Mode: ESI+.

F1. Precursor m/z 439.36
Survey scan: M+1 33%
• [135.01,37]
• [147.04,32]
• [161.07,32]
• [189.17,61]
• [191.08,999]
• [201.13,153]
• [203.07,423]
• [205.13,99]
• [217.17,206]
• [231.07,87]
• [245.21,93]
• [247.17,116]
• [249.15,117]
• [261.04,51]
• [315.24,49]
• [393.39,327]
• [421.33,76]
Ion formula probably C30H47O2+. The call may need more than this one scan. Eluted at 61.6 min. CE 35.

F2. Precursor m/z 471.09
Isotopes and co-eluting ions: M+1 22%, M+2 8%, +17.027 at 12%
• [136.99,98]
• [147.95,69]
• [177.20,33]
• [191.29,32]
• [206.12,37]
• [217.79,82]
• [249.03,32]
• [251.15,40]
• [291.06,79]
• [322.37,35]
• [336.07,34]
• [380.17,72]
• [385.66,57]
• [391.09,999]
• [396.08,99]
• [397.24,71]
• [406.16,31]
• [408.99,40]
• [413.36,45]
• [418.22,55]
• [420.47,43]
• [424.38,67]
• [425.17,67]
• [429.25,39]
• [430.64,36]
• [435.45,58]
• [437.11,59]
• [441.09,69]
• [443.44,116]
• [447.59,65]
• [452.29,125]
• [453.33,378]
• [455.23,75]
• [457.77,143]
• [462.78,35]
Ion formula probably C21H20NaO11+. The call may need more than this one scan. Eluted at 63.6 min. CE 35.

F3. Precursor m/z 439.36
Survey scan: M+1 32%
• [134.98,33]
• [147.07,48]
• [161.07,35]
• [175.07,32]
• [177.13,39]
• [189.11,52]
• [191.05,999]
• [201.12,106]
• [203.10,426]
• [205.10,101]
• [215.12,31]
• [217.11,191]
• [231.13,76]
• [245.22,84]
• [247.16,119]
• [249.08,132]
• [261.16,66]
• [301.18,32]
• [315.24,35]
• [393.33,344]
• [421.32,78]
Ion formula probably C30H47O2+. The call may need more than this one scan. Eluted at 61.2 min. CE 35.

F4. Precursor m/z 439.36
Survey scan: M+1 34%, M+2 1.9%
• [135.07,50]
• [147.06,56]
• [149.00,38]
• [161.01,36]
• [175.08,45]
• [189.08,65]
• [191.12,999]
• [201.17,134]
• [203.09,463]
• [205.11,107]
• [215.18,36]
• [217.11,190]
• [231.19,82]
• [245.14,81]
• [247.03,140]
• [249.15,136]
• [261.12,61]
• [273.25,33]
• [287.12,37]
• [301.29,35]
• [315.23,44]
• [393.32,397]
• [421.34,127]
Ion formula probably C30H47O2+. The call may need more than this one scan. Eluted at 62.6 min. CE 35.

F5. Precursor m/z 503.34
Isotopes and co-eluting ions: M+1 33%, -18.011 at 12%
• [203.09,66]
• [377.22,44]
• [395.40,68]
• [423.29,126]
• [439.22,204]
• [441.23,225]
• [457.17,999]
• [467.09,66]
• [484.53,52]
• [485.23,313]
Ion formula probably C30H47O6+. The call may need more than this one scan. Eluted at 57.1 min. CE 35.

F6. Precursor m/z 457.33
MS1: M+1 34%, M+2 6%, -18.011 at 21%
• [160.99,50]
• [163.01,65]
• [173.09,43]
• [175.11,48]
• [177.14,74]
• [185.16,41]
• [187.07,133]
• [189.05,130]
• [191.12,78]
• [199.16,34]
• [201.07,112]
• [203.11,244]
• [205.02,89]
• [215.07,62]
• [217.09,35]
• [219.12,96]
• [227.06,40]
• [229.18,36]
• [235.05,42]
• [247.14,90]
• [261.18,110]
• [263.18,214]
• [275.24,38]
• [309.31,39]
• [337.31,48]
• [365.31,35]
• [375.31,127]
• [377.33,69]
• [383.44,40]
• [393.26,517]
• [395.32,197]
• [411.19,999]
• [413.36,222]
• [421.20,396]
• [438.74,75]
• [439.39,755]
Ion formula probably C29H45O4+. The call may need more than this one scan. Eluted at 57.2 min. CE 35.

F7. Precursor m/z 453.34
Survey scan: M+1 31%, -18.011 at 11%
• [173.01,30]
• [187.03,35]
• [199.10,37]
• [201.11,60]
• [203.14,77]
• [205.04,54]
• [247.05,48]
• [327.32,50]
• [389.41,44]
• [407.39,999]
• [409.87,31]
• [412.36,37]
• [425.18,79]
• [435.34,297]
Ion formula probably C30H45O3+. The call may need more than this one scan. Eluted at 58.6 min. CE 35.

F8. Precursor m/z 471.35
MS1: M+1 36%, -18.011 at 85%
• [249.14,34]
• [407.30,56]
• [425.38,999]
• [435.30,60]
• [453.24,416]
Ion formula probably C30H47O4+. The call may need more than this one scan. Eluted at 58.6 min. CE 35.

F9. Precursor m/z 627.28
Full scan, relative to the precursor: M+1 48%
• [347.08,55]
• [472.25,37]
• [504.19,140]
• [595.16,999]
Ion formula probably C35H39N4O7+. The call may need more than this one scan. Eluted at 63.4 min. CE 35.

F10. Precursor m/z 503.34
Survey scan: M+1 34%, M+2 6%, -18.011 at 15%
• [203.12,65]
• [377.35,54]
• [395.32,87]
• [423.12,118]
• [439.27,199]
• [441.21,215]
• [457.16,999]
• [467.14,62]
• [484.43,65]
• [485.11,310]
Ion formula probably C30H47O6+. The call may need more than this one scan. Eluted at 55.6 min. CE 35.

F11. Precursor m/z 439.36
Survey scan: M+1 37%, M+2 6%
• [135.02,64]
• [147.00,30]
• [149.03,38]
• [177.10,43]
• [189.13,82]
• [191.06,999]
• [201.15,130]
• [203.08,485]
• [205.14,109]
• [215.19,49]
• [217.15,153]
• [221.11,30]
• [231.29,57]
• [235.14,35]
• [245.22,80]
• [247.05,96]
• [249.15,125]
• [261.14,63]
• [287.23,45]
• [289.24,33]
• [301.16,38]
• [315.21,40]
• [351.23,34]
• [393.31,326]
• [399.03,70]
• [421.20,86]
Ion formula probably C30H47O2+. The call may need more than this one scan. Eluted at 63.9 min. CE 35.

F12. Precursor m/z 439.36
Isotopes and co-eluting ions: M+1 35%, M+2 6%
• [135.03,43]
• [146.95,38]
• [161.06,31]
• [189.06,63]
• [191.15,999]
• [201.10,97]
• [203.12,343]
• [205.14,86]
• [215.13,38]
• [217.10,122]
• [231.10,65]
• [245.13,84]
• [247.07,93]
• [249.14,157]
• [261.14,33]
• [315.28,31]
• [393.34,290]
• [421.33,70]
Ion formula probably C30H47O2+. The call may need more than this one scan. Eluted at 57.7 min. CE 35.

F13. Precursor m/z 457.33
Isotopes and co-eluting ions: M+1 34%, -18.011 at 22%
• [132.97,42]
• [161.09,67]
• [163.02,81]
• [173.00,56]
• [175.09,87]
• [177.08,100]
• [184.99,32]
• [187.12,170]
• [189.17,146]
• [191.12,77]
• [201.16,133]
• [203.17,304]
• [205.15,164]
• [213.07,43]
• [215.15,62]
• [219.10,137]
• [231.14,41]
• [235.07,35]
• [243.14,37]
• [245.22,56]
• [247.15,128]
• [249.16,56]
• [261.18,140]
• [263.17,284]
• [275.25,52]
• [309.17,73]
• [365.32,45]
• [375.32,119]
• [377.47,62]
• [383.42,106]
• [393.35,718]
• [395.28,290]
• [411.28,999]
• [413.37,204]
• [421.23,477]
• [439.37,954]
Ion formula probably C29H45O4+. The call may need more than this one scan. Eluted at 55.6 min. CE 35.

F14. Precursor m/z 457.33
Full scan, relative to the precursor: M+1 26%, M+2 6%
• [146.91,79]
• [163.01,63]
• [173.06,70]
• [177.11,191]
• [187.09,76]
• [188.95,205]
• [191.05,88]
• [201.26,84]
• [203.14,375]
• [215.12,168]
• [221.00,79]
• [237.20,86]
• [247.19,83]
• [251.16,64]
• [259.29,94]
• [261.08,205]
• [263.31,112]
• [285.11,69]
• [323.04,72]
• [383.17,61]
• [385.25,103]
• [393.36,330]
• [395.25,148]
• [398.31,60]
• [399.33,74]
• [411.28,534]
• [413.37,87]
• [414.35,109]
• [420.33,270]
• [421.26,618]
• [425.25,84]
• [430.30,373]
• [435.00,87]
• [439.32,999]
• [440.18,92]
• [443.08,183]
Ion formula probably C29H45O4+. The call may need more than this one scan. Eluted at 60.0 min. CE 35.

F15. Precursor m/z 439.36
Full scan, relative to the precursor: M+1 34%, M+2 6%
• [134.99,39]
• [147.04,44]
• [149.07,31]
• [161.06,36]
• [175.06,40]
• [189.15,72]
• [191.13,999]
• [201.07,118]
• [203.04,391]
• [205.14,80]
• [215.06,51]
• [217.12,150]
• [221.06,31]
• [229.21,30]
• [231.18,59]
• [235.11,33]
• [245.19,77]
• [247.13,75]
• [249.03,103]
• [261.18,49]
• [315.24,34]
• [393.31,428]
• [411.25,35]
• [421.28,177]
Ion formula probably C30H47O2+. The call may need more than this one scan. Eluted at 59.8 min. CE 35.

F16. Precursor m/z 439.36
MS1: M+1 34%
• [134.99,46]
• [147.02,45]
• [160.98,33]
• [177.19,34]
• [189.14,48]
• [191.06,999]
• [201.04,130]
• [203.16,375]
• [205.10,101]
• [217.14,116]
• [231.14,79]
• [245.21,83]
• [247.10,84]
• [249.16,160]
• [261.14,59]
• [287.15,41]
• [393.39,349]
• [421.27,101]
Ion formula probably C30H47O2+. The call may need more than this one scan. Eluted at 63.5 min. CE 35.

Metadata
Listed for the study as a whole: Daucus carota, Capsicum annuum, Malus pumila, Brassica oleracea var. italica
MS platform: LTQ-FT (Thermo Fisher Scientific)
This injection: tissue: shoot; isolate: KDRI2022_SE62_KP013; organism: Spinacia oleracea
Project: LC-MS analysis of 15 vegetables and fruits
